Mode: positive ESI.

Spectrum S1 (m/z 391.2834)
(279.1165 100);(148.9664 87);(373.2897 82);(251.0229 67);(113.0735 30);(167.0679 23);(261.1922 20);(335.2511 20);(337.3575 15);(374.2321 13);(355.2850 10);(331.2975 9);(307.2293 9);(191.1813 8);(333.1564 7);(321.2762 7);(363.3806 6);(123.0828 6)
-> Best ion formula, uncertain: C24H39O4+. This scan alone may not settle the call. Some main peaks are unassigned, so the spectrum may be mixed. Eluted at 24.8 min.

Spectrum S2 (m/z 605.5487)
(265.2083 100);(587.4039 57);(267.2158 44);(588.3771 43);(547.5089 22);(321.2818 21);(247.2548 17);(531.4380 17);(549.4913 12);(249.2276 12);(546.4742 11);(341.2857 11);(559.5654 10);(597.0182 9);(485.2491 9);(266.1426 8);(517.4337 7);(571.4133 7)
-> The ion is C39H73O4+. This scan alone may not settle the call. Eluted at 24.9 min.

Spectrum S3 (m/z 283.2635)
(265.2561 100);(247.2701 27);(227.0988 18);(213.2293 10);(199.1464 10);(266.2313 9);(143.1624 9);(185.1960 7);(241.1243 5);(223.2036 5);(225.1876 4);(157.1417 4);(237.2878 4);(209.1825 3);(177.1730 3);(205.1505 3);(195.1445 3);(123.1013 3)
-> Ion C18H35O2+, likely [M+H]+ of C18H34O2; structure open. Eluted at 25.6 min.

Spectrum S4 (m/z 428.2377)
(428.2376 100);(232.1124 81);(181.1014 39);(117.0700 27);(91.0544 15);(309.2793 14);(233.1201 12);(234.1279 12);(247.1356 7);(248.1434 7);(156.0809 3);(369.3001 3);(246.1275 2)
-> Tentative formulas, best first: C32H30N+ (87% of fragment height). If C32H30N+: assigned ions: 248.1434 C18H18N+, 234.1279 C17H16N+, 232.1124 C17H14N+, 181.1014 C14H13+, 156.0809 C11H10N+, 117.0700 C9H9+, 91.0544 C7H7+. Eluted at 26.5 min.

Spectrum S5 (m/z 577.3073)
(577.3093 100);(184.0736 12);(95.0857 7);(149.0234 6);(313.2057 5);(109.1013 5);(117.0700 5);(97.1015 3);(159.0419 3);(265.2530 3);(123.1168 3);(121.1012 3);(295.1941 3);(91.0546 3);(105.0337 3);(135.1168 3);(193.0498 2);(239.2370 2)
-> By mass alone: 135.1168 C10H15+, 123.1168 C9H15+, 121.1012 C9H13+, 117.0700 C9H9+, 109.1013 C8H13+, 97.1015 C7H13+, 95.0857 C7H11+, 91.0546 C7H7+. Possible markers: 91.0546 (benzyl or tropylium). Eluted at 27.2 min.

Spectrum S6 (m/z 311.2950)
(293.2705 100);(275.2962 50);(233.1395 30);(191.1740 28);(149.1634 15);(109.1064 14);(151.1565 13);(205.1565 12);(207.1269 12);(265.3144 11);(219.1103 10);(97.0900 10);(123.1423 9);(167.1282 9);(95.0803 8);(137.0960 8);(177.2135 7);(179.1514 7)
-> The ion is C20H39O2+. This scan alone may not settle the call. Eluted at 27.8 min.

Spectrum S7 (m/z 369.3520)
(369.3525 100) precursor;(341.3611 16);(340.3579 15);(161.1326 10) C12H17+;(147.1170 10) C11H15+;(135.1170 8) C10H15+;(109.1013 6) C8H13+;(243.2111 5) C18H27+ loss of C9H18;(309.2792 5);(149.1327 5) C11H17+;(259.2422 5) C19H31+ loss of C8H14;(95.0857 5) C7H11+;(175.1483 4) C13H19+ loss of C14H26;(215.1795 4) C16H23+ loss of C11H22;(310.2828 4);(189.1639 4) C14H21+ loss of C13H24;(257.2269 4) C19H29+ loss of C8H16;(233.2265 4) C17H29+ loss of C10H16
-> Best ion formula, uncertain: C27H45+. Confidence 0.86. Eluted at 28.4 min.

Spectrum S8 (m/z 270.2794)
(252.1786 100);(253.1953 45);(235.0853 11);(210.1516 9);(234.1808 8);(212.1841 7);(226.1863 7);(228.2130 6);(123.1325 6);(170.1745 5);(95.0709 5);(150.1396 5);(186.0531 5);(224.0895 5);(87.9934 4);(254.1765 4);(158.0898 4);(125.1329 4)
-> Best ion formula, uncertain: C17H36NO+. Eluted at 28.4 min.

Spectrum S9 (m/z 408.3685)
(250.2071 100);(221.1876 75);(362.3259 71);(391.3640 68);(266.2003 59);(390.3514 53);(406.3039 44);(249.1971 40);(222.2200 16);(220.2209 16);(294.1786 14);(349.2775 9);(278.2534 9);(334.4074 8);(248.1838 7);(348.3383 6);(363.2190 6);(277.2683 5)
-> Best ion formula, uncertain: C22H50NO5+. Another ion of the same compound would help confirm this. Some main peaks are unassigned, so the spectrum may be mixed. Eluted at 28.7 min.

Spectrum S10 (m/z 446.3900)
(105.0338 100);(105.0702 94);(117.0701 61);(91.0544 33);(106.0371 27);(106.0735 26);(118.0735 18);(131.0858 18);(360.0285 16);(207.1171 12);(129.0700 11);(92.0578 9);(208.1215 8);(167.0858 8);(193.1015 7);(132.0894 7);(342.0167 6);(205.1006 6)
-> By mass alone: 131.0858 C10H11+, 129.0700 C10H9+, 117.0701 C9H9+, 105.0702 C8H9+, 91.0544 C7H7+. Possible markers: 91.0544 (benzyl or tropylium). Eluted at 28.8 min.

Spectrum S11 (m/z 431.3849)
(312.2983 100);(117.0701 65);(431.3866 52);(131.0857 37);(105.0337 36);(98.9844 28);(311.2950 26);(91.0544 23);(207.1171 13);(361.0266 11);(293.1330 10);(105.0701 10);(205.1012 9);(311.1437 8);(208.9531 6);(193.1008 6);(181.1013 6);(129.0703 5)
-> By mass alone: 131.0857 C10H11+, 129.0703 C10H9+, 117.0701 C9H9+, 105.0701 C8H9+, 91.0544 C7H7+. Possible markers: 91.0544 (benzyl or tropylium). Eluted at 29.1 min.

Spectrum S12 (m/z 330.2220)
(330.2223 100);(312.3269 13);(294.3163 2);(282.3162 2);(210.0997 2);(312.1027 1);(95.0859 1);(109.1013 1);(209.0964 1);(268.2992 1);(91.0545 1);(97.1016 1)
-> By mass alone: 109.1013 C8H13+, 95.0859 C7H11+. Eluted at 29.4 min.

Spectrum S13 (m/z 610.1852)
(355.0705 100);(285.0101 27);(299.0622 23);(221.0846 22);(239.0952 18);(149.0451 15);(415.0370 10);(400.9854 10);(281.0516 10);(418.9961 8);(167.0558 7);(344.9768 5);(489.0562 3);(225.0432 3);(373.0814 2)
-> Reads as siloxane background ion. Confidence 0.95. Eluted at 29.7 min.

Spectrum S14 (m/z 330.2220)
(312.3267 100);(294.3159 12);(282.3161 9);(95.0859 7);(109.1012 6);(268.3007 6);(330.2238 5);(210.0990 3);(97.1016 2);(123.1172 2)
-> By mass alone: 109.1012 C8H13+, 95.0859 C7H11+. Eluted at 30.4 min.

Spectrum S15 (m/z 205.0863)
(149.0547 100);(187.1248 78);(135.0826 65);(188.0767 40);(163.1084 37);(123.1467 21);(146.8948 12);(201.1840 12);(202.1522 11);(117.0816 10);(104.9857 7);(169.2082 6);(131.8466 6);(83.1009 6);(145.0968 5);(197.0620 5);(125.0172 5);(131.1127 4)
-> The ion is C12H13O3+. This scan alone may not settle the call. Some main peaks are unassigned, so the spectrum may be mixed. Eluted at 30.9 min.

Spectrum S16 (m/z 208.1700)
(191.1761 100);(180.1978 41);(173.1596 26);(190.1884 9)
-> The ion is C13H22NO+. This scan alone may not settle the call. Some main peaks are unassigned, so the spectrum may be mixed. Eluted at 31.0 min.

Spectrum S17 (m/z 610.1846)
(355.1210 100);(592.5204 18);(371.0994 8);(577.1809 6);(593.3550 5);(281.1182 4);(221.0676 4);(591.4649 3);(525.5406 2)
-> Reads as siloxane background ion. This scan alone may not settle the call. Confidence 0.93. Eluted at 31.1 min.

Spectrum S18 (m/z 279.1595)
(149.0235 100) C8H5O3+ loss of C8H18O
-> Ion C16H23O4+, likely [M+H]+ of C16H22O4; structure open. Confidence 0.99. Eluted at 31.1 min.
Structure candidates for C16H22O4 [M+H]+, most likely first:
  Dibutyl phthalate, CCCCOC(=O)c1ccccc1C(=O)OCCCC (0.30)
  Diisobutyl phthalate, CC(C)COC(=O)c1ccccc1C(=O)OCC(C)C (0.07)
  MEHP, CCCCC(CC)COC(=O)c1ccccc1C(=O)O (0.05)
  something else (0.58)

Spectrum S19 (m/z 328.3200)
(328.3216 100) precursor;(310.3109 31) C20H40NO+ loss of H2O;(311.2950 26) C20H39O2+ loss of NH3;(105.0702 8) C8H9+;(207.1168 5);(91.0544 4) C7H7+;(131.0858 4);(267.2689 4) C18H35O+ loss of C2H7NO;(222.1281 4);(117.0701 4);(282.3162 3) C19H40N+ loss of CH2O2;(250.1596 3);(109.1014 2) C8H13+;(300.3271 2) C19H42NO+ loss of CO;(105.0337 2);(157.1013 2);(95.0856 2) C7H11+;(97.1014 2) C7H13+
-> Probably NAE 18:0, C20H41NO2, as [M+H]+. Confidence 0.81. Eluted at 31.1 min.

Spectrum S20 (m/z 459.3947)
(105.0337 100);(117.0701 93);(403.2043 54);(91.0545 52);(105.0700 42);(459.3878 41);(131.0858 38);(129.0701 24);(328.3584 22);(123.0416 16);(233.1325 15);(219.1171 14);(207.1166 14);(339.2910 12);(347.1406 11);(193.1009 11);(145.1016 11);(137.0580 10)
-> By mass alone: 145.1016 C11H13+, 131.0858 C10H11+, 129.0701 C10H9+, 117.0701 C9H9+, 105.0700 C8H9+, 91.0545 C7H7+. Possible markers: 91.0545 (benzyl or tropylium). Eluted at 31.4 min.

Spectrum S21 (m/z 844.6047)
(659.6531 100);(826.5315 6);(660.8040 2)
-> Ion C46H87NO10P+, likely [M+H]+ of C46H86NO10P; structure open. Likely class: Glycerophospholipids. This scan alone may not settle the call. Confidence 0.91. Eluted at 31.6 min.

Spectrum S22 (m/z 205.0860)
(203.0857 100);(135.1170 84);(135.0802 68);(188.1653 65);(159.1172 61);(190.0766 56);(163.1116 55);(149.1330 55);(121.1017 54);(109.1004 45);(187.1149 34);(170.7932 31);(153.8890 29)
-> Best ion formula, uncertain: C12H13O3+. This spectrum alone may not be enough to confirm it. Eluted at 33.0 min.

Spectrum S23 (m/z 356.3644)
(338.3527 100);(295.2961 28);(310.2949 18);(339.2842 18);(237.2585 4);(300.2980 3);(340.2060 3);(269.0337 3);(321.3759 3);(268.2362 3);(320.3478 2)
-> Tentative formulas, best first: C21H46N3O+ (25% of fragment height). Eluted at 33.5 min.

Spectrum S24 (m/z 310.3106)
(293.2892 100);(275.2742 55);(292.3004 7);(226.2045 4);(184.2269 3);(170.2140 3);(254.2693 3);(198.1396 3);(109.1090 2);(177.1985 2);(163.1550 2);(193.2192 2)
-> Best ion formula, uncertain: C20H40NO+. Some main peaks are unassigned, so the spectrum may be mixed. Eluted at 33.7 min.

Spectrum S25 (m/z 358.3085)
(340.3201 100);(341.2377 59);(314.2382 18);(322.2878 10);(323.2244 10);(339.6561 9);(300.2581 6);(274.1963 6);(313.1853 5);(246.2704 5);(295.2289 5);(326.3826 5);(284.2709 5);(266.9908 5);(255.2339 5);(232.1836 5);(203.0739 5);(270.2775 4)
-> Best ion formula, uncertain: C22H41NNaO+. Another ion of the same compound would help confirm this. Eluted at 35.2 min.

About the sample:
Species: Homo sapiens
Mass spectrometer: LTQ Orbitrap Velos
Preparation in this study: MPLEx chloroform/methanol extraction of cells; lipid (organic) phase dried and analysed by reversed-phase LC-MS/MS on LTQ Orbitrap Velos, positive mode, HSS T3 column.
Run details: treatment: icMERS-CoV infection; method: lipidomics, positive mode, LC-MS/MS, LTQ Orbitrap Velos; extract: MPLEx chloroform/methanol, lipid phase; material: primary human airway epithelial cells; time: 48 h
Study: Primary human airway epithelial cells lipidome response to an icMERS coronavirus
